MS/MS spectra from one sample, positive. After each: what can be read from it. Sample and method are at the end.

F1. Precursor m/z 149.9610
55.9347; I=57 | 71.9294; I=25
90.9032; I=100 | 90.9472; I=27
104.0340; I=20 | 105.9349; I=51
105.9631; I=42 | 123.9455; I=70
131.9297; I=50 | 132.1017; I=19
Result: Likely inorganic or metal-containing ion. Elutes at 2.0 min.

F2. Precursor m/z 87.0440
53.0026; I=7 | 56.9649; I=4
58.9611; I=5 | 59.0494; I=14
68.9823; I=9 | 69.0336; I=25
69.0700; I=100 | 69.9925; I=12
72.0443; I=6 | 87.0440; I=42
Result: The ion is C4H7O2+. This scan alone may not settle the call. Elutes at 2.0 min.

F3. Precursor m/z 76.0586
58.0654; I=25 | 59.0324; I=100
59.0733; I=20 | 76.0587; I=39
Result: The ion is C2H7N2O+. What was isolated is the M+1 isotope of that ion. Elutes at 2.0 min.

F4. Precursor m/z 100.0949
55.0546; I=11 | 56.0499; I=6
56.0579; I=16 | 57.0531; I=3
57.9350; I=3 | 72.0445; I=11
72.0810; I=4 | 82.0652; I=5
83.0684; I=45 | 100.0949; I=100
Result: The ion is C5H11N2+. What was isolated is the M+1 isotope of that ion. Elutes at 2.0 min.

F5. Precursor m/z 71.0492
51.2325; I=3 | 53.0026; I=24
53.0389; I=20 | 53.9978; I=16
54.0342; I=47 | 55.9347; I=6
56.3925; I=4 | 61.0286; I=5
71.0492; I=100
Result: Best ion formula, uncertain: C4H7O+. This scan alone may not settle the call. Elutes at 2.0 min.

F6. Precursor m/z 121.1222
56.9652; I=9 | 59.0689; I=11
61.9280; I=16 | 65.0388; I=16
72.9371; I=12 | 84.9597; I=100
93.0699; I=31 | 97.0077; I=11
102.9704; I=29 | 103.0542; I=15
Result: The ion is C6H17O2+. This ion alone may not settle the call. Much of the strong signal is not assigned to this ion. Elutes at 2.1 min.

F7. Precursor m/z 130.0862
84.0444; I=39 C4H6NO+ | 84.0808; I=100 C5H10N+
87.0189; I=11 | 130.0863; I=59 precursor
Result: Tentatively Pipecolic acid, O=C(O)C1CCCCN1 (C6H11NO2, [M+H]+). Class: Carboxylic acids and derivatives. Elutes at 2.1 min.
Chance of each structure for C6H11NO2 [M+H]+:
- 69% Pipecolic acid, O=C(O)C1CCCCN1
- 31% none of these

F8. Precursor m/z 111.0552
55.0546; I=5 C4H7+ | 65.0387; I=2
82.0525; I=28 | 83.0494; I=6
83.0603; I=40 C4H7N2+ | 97.0075; I=2
111.0553; I=100 precursor
Result: Likely Imidazole-4-acetaldehyde, O=CCc1c[nH]cn1 (C5H6N2O, [M+H]+). Class: Azoles. Elutes at 2.1 min.
Chance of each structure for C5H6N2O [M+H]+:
- 71% Imidazole-4-acetaldehyde, O=CCc1c[nH]cn1
- 4% 1,2-dihydropyrazine-2-carbaldehyde, O=CC1C=NC=CN1
- 25% none of these

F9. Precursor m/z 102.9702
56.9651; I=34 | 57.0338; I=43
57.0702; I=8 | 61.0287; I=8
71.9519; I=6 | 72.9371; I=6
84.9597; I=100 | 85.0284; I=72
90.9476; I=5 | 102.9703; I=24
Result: Likely inorganic or metal-containing ion. Elutes at 2.1 min.

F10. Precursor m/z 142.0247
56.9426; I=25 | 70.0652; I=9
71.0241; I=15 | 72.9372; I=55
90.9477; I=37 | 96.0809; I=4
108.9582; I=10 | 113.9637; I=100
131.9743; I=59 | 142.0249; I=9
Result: Likely inorganic or metal-containing ion. Elutes at 2.1 min.

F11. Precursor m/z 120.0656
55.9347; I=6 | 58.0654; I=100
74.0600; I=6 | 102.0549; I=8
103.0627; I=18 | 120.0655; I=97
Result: Best ion formula, uncertain: C4H10NO3+. This ion alone may not settle the call. Elutes at 2.1 min.

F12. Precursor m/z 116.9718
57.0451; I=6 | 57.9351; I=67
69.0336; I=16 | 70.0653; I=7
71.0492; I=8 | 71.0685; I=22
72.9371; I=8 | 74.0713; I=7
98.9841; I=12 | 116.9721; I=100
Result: Unassigned. Elutes at 2.1 min.

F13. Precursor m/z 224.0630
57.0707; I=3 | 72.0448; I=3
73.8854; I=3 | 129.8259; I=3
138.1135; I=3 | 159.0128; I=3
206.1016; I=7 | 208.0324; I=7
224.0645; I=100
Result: Best ion formula, uncertain: C7H11N3NaO4+. This ion alone may not settle the call. Elutes at 2.1 min.

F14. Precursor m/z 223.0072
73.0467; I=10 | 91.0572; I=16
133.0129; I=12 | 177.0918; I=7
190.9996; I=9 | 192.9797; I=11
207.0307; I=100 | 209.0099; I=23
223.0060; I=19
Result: Likely siloxane background ion. Elutes at 2.2 min.

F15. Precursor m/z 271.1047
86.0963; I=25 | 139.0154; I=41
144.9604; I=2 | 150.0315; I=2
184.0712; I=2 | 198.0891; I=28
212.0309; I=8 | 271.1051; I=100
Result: Losses from the precursor: C3H9N to 212.0309. Small ions: 86.0963 C5H12N+. Tentative formulas, best first: C8H20N2O6P+, score 0.09. Elutes at 2.2 min.

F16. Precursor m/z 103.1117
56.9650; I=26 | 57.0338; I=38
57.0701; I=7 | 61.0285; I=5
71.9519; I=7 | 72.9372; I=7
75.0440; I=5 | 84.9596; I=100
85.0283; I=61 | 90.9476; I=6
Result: C6H15O+; most likely C6H14O as [M+H]+. No structure assigned. Much of the strong signal is not assigned to this ion. Elutes at 2.2 min.

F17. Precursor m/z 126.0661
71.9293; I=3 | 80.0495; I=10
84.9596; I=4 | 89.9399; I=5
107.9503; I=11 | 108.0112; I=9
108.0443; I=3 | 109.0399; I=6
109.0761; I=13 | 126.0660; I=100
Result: C5H8N3O+; most likely C5H7N3O as [M+H]+. No structure assigned. Elutes at 2.2 min.

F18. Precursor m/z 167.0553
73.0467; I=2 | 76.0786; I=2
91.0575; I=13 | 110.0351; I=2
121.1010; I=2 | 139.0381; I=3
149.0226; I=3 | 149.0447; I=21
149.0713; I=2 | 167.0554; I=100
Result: Best ion formula, uncertain: C5H11O6+. This scan alone may not settle the call. Elutes at 2.2 min.

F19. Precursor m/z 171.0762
55.0545; I=3 C4H7+ | 72.0444; I=23 C3H6NO+
74.9309; I=3 | 76.9280; I=4
83.0853; I=6 C6H11+ | 89.0709; I=48 C3H9N2O+
96.0681; I=10 | 125.0707; I=16 C6H9N2O+
152.9328; I=6 | 171.0763; I=100 precursor
Result: Tentatively 1-methyl-5-imidazolelactic acid, Cn1cncc1CC(O)C(=O)O (C7H10N2O3, [M+H]+). Elutes at 2.2 min.
Chance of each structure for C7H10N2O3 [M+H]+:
- 50% 1-methyl-5-imidazolelactic acid, Cn1cncc1CC(O)C(=O)O
- 50% none of these

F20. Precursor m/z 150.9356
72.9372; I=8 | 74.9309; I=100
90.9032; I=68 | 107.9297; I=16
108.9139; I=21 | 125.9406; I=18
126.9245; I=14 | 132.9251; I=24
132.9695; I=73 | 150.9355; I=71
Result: Likely inorganic or metal-containing ion. Elutes at 2.2 min.

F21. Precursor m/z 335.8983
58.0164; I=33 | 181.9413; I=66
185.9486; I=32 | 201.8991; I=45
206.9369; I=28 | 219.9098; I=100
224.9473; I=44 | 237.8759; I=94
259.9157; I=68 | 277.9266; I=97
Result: Likely inorganic or metal-containing ion. Elutes at 2.2 min.

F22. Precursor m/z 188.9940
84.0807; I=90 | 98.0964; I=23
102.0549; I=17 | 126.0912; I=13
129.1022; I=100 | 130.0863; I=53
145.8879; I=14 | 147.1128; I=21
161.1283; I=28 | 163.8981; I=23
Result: Best ion formula, uncertain: C2H7Cl2N4O2+. This ion alone may not settle the call. Much of the strong signal is not assigned to this ion. Elutes at 2.2 min.

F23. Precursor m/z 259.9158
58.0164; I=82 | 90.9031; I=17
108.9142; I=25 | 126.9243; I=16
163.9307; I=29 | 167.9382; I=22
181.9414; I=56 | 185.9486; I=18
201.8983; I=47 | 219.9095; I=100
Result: Likely inorganic or metal-containing ion. Elutes at 2.2 min.

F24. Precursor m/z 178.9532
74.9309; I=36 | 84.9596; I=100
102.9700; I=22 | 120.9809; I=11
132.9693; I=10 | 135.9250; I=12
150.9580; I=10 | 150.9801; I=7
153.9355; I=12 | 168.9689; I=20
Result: Likely inorganic or metal-containing ion. Elutes at 2.2 min.

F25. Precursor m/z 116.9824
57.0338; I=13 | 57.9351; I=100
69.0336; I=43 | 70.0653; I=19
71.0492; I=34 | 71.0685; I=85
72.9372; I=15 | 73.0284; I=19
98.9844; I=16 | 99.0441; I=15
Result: Best ion formula, uncertain: CH3ClN2NaO+. This ion alone may not settle the call. Much of the strong signal is not assigned to this ion. Elutes at 2.3 min.

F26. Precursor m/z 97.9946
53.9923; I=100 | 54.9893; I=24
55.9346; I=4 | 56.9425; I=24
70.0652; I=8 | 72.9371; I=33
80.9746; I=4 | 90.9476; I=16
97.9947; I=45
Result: Losses from the precursor: HNCO to 54.9893. Elutes at 2.3 min.

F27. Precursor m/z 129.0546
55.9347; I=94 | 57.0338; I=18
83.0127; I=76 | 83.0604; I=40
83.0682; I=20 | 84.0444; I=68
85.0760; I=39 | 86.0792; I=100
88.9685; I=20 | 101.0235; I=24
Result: The ion is C6H9O3+. This scan alone may not settle the call. Much of the strong signal is not assigned to this ion. Elutes at 2.3 min.

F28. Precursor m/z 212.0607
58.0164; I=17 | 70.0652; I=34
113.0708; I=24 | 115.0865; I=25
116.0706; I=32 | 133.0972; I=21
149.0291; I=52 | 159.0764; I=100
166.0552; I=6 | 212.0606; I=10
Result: Small ions: 70.0652 C4H8N+. Possible markers: 70.0652 (proline immonium). Elutes at 2.3 min.

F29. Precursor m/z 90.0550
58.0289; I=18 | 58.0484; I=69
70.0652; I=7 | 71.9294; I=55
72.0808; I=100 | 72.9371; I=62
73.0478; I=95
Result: C3H8NO2+; most likely C3H7NO2 as [M+H]+. No structure assigned. Much of the strong signal is not assigned to this ion. Elutes at 2.3 min.

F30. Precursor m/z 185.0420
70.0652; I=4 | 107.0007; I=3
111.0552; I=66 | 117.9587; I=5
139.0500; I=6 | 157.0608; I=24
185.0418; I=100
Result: Best ion formula, uncertain: C6H10NaO5+. This scan alone may not settle the call. Elutes at 2.3 min.

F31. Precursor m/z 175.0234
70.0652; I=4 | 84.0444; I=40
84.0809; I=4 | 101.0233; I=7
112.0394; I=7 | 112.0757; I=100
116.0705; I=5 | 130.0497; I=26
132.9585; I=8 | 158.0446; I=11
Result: Best ion formula, uncertain: C6H7O6+. Much of the strong signal is not assigned to this ion. Elutes at 2.3 min.

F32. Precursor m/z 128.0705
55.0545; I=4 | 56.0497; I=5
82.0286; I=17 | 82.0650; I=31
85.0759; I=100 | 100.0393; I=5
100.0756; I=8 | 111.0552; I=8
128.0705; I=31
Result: The ion is C6H10NO2+. Elutes at 2.3 min.

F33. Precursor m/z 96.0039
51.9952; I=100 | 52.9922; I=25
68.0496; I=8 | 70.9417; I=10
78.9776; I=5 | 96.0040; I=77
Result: Tentatively chlorourea, NC(=O)NCl (CH3ClN2O, [M+H]+). Class: Carboxylic acids and derivatives. What was isolated is the M+1 isotope of that ion. Elutes at 2.3 min.

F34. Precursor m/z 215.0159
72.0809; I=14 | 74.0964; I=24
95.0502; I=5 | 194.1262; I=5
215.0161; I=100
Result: The ion is C6H8NaO7+. This ion alone may not settle the call. Elutes at 2.4 min.

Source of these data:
Source: Homo sapiens
This injection: material: plasma; method: LC-MS/MS positive, data-dependent MS2 setting IE1
Data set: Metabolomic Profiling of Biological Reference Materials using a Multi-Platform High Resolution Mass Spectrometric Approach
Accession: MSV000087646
